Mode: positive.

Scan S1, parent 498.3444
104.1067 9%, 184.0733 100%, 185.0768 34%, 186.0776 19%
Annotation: Best ion formula, uncertain: C24H51NO7P+. What was isolated is the M+2 isotope of that ion. (p = 0.62). Retention time: 429 s.

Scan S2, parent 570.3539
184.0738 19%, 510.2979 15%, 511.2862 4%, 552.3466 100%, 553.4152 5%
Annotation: Best ion formula, uncertain: C30H53NO7P+. Retention time: 433 s.

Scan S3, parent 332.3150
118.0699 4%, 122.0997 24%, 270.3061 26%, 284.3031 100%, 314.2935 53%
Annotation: Composition C19H42NO3+; not identified further. A better scan would help confirm this. Retention time: 438 s.

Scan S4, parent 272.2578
226.2531 4%, 244.2634 100% "C15H34NO+", 254.2479 39% "C16H32NO+", 272.2592 100% "C16H34NO2+ (precursor)"
Annotation: Ion C16H34NO2+, likely [M+H]+ of C16H33NO2; structure open. (p = 0.84). Retention time: 438 s.

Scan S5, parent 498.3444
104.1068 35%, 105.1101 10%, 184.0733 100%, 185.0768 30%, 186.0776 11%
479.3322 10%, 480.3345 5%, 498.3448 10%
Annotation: Best ion formula, uncertain: C24H51NO7P+. What was isolated is the M+2 isotope of that ion. (p = 0.72). Retention time: 441 s.

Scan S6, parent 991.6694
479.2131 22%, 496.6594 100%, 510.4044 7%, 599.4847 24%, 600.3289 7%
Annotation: Composition C48H101N2O14P2+; not identified further. A better scan would help confirm this. Much of the strong signal is not assigned to this ion. Retention time: 442 s.

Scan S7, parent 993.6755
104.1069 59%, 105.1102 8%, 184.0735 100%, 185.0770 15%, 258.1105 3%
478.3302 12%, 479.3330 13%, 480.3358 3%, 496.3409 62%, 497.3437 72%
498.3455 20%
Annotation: Best ion formula, uncertain: C48H101N2O14P2+. What was isolated is the M+2 isotope of that ion. (p = 0.58). Retention time: 445 s.

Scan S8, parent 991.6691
478.3122 17%, 496.3262 100%, 510.3428 7%, 599.4126 32% "C28H59N2O11+"
Annotation: Composition C48H101N2O14P2+; not identified further. A better scan would help confirm this. (p = 0.96). Retention time: 452 s.

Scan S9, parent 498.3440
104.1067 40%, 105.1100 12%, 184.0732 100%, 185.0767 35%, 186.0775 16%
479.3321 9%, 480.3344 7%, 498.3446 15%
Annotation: Best ion formula, uncertain: C24H51NO7P+. What was isolated is the M+2 isotope of that ion. (p = 0.53). Retention time: 453 s.

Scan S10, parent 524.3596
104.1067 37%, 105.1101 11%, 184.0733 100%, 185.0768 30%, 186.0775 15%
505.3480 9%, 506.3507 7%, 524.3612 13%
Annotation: Best ion formula, uncertain: C26H53NO7P+. What was isolated is the M+2 isotope of that ion. (p = 0.82). Retention time: 457 s.

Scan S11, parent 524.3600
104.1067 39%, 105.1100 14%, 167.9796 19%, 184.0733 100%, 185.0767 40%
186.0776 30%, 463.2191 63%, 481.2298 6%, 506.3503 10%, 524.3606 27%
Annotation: Composition C26H53NO7P+; not identified further. What was isolated is the M+2 isotope of that ion. Retention time: 468 s.

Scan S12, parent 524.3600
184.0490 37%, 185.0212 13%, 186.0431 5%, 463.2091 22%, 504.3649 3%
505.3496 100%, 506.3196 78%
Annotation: Best ion formula, uncertain: C26H53NO7P+. What was isolated is the M+2 isotope of that ion. Retention time: 468 s.

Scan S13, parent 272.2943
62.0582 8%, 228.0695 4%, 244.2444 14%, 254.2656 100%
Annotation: Best ion formula, uncertain: C17H38NO+. Retention time: 470 s.

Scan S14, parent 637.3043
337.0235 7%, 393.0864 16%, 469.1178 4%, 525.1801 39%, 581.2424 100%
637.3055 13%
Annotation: Tentative formulas, best first: C29H49O15+ (92% of fragment height). Top candidate: [M+H]+ of C29H48O15. Assuming C29H49O15+: main product ions: 581.2424 C25H41O15+, 525.1801 C21H33O15+, 469.1178 C17H25O15+, 393.0864 C11H21O15+, 337.0235 C7H13O15+. Mass differences fit C4H8 to 581.2424. Retention time: 475 s.

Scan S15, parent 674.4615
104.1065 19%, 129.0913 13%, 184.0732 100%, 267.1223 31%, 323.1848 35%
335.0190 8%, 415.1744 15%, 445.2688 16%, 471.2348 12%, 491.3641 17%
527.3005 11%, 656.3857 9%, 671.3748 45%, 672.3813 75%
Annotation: Small ions: 129.0913 C7H13O2+, 104.1065 C5H14NO+. Often a marker: 104.1065 (choline); isomers are possible. Retention time: 483 s.

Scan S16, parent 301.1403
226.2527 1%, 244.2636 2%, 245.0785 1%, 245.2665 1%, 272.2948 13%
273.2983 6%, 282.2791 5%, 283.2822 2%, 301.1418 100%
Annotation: Composition C16H22NaO4+; not identified further. This ion alone may not settle the call. Retention time: 488 s.

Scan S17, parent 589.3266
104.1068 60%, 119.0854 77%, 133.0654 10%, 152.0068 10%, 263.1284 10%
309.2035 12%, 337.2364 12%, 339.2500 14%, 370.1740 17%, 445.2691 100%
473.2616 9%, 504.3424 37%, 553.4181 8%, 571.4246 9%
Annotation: Small ions: 119.0854 C9H11+, 104.1068 C5H14NO+. Often a marker: 104.1068 (choline); isomers are possible. Retention time: 491 s.

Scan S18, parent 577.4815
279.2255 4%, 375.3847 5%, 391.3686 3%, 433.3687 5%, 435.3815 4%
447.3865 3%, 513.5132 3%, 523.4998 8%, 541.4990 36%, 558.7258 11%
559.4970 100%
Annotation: Composition C36H65O5+; not identified further. A better scan would help confirm this. Much of the strong signal is not assigned to this ion. Retention time: 493 s.

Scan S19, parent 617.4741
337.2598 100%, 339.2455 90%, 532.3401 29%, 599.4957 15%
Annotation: Best ion formula, uncertain: C36H66NaO6+. A better scan would help confirm this. Retention time: 494 s.

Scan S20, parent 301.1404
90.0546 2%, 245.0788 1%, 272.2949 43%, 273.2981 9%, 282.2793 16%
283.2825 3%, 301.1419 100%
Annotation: Composition C16H22NaO4+; not identified further. This ion alone may not settle the call. Retention time: 499 s.

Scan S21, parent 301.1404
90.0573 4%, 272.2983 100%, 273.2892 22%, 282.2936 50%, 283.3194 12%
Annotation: Composition C16H22NaO4+; not identified further. This ion alone may not settle the call. Much of the strong signal is not assigned to this ion. Retention time: 500 s.

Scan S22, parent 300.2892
272.2950 35% "C17H38NO+", 282.2793 14% "C18H36NO+", 300.2911 100% "C18H38NO2+ (precursor)"
Annotation: Ion C18H38NO2+, likely [M+H]+ of C18H37NO2; structure open. A better scan would help confirm this. (p = 0.75). Retention time: 505 s.

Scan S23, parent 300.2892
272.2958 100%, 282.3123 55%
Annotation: Composition C18H38NO2+; not identified further. A better scan would help confirm this. Retention time: 506 s.

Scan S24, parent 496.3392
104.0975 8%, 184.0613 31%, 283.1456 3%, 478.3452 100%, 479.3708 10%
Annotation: Composition C24H51NO7P+; not identified further. A better scan would help confirm this. Much of the strong signal is not assigned to this ion. Retention time: 507 s.

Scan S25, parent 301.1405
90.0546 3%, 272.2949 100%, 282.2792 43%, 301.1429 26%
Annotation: Best ion formula, uncertain: C16H22NaO4+. Retention time: 513 s.

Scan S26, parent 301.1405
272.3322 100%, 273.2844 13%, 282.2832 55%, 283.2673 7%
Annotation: Best ion formula, uncertain: C16H22NaO4+. Much of the strong signal is not assigned to this ion. Retention time: 513 s.

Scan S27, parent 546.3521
104.1069 3%, 146.9819 100% "C2H5NaO4P+", 341.3055 70% "C21H41O3+", 342.3088 10%, 363.2874 3%
487.2798 94% "C23H45NaO7P+", 488.2831 16%, 546.3541 18% "C26H54NNaO7P+ (precursor)"
Annotation: Tentatively the lipid LPC 18:0 (C26H54NO7P, [M+Na]+). (p = 0.53). Retention time: 513 s.

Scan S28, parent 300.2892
272.2949 65% "C17H38NO+", 282.2792 28% "C18H36NO+", 300.2894 100% "C18H38NO2+ (precursor)"
Annotation: Ion C18H38NO2+, likely [M+H]+ of C18H37NO2; structure open. (p = 0.77). Retention time: 515 s.

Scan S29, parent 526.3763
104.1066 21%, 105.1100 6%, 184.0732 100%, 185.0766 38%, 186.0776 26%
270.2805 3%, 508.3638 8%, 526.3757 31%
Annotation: Composition C26H55NO7P+; not identified further. Likely class: Glycerophospholipids. What was isolated is the M+2 isotope of that ion. (p = 0.95). Retention time: 524 s.

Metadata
Sample origin: Homo sapiens
Extract: modified Folch chloroform/methanol
Method: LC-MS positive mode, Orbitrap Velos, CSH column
Material: plasma
Dataset: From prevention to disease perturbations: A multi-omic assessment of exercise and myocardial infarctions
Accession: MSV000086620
